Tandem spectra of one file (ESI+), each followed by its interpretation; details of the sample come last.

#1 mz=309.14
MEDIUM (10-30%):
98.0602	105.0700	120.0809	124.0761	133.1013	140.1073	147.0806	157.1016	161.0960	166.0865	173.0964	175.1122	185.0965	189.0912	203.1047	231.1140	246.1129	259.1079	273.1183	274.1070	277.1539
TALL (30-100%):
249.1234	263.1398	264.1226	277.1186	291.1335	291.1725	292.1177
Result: Fragments with one fitting formula: 166.0865 C9H12NO2+, 157.1016 C12H13+, 140.1073 C8H14NO+, 124.0761 C7H10NO+, 120.0809 C8H10N+, 105.0700 C8H9+, 98.0602 C5H8NO+. tR 3.4 min.

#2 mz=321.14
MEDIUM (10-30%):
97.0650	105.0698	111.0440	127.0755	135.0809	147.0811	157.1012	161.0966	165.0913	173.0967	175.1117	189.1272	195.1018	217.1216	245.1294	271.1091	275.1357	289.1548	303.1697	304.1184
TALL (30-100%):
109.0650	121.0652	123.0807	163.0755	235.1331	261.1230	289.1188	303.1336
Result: Fragments with one fitting formula: 157.1012 C12H13+, 121.0652 C8H9O+, 111.0440 C6H7O2+, 109.0650 C7H9O+, 105.0698 C8H9+, 97.0650 C6H9O+. tR 3.4 min.

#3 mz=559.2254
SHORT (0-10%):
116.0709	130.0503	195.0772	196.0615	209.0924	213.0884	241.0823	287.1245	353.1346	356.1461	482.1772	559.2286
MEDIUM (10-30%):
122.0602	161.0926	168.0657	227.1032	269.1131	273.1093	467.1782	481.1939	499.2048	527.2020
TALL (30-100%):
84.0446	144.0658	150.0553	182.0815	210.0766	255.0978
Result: Fragments with one fitting formula: 168.0657 C8H10NO3+, 161.0926 C6H13N2O3+, 144.0658 C6H10NO3+, 130.0503 C5H8NO3+, 122.0602 C7H8NO+, 116.0709 C5H10NO2+, 84.0446 C4H6NO+. tR 3.5 min.

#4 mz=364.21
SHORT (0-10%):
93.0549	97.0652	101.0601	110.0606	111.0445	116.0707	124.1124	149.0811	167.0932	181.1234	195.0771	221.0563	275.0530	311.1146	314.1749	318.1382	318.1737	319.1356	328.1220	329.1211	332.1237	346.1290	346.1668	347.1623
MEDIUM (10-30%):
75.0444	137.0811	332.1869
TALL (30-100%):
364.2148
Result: Fragments with one fitting formula: 167.0932 C7H11N4O+, 149.0811 C6H13O4+, 137.0811 C5H13O4+, 124.1124 C8H14N+, 110.0606 C6H8NO+, 101.0601 C5H9O2+, 93.0549 C3H9O3+, 75.0444 C3H7O2+. tR 3.5 min.

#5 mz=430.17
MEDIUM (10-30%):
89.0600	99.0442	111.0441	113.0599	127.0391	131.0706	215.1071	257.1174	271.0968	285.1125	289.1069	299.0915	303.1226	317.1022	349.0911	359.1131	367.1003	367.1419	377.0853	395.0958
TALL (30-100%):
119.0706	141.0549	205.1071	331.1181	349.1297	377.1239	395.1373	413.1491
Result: Fragments with one fitting formula: 141.0549 C7H9O3+, 131.0706 C6H11O3+, 127.0391 C6H7O3+, 119.0706 C5H11O3+, 113.0599 C6H9O2+, 111.0441 C6H7O2+, 99.0442 C5H7O2+, 89.0600 C4H9O2+. tR 3.5 min.

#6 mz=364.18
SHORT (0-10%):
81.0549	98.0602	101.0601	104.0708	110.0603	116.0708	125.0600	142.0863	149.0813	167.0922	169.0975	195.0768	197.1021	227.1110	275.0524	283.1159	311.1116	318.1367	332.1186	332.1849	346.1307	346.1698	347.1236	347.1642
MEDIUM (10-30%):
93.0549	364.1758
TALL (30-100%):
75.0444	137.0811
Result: Fragments with one fitting formula: 149.0813 C6H13O4+, 137.0811 C5H13O4+, 93.0549 C3H9O3+, 75.0444 C3H7O2+. tR 3.5 min.

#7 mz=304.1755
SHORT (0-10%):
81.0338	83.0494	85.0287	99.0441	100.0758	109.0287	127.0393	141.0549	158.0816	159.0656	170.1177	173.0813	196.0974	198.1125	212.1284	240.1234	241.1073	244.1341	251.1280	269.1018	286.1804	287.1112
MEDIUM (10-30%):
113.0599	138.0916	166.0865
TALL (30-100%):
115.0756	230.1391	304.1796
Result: Fragments with one fitting formula: 173.0813 C8H13O4+, 141.0549 C7H9O3+, 138.0916 C8H12NO+, 115.0756 C6H11O2+, 113.0599 C6H9O2+, 99.0441 C5H7O2+. tR 3.5 min.

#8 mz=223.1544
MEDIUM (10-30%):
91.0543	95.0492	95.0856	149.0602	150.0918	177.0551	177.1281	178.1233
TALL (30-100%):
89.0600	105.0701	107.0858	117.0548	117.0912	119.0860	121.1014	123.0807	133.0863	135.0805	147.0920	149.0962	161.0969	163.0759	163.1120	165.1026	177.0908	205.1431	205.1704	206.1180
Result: Fragments with one fitting formula: 165.1026 C9H13N2O+, 150.0918 C9H12NO+, 147.0920 C9H11N2+, 133.0863 C6H13O3+, 117.0912 C6H13O2+, 89.0600 C4H9O2+. tR 3.5 min.

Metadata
Source given for the study: environmental samples
MS platform: Q Exactive
Run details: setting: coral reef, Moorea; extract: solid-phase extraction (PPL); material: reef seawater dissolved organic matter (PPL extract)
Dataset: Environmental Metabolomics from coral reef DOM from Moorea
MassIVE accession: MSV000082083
